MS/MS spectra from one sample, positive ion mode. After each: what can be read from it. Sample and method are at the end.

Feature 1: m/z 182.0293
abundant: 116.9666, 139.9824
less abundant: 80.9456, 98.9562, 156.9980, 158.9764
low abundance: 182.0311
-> Reads as inorganic or metal-containing ion. (p = 0.80). Elutes at 2.5 min.

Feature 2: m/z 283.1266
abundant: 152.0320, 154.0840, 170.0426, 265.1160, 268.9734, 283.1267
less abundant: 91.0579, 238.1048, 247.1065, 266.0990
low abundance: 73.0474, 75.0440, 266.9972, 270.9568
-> [M+Na]+ of C11H20N2O5; a weak lead is gamma-Glutamylleucine, CC(C)CC(NC(=O)CCC(N)C(=O)O)C(=O)O or something close to it. (p = 0.52). Elutes at 2.5 min.
Structure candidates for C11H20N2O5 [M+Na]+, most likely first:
  gamma-Glutamylleucine, CC(C)CC(NC(=O)CCC(N)C(=O)O)C(=O)O, p=14%
  gamma-Glu-Ile, CCC(C)C(NC(=O)CCC(N)C(=O)O)C(=O)O, p=5%
  not listed, p=81%
Peak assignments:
  152.0320 C5H7NNaO3+
  154.0840 C6H13NNaO2+
  170.0426 C5H9NNaO4+
  238.1048 C10H17NNaO4+ (loss of CH3NO)
  265.1160 C11H18N2NaO4+ (loss of H2O)
  283.1267 precursor

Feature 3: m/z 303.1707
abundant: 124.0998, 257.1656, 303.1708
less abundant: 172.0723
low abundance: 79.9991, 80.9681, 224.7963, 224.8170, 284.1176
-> Composition C17H23N2O3+; not identified further. This scan alone may not settle the call. (p = 0.96). Elutes at 2.5 min.
Peak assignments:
  257.1656 C16H21N2O+ (loss of CH2O2)
  303.1708 precursor

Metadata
Species: Synechococcus elongatus
Acquired on: Q Exactive HF
Study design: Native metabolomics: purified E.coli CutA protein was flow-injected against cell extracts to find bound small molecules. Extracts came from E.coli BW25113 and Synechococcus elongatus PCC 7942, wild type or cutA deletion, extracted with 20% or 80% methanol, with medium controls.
Preparation in this study: Cell pellets from exponentially growing cultures extracted with 20% or 80% MeOH; CutA protein flow-injected with extract; Q Exactive HF.
Run details: genotype: wild type; treatment: CutA protein flow injection; extract: 20% methanol
Project: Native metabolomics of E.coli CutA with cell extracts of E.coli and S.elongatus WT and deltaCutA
Tags: CutA, native metabolomics
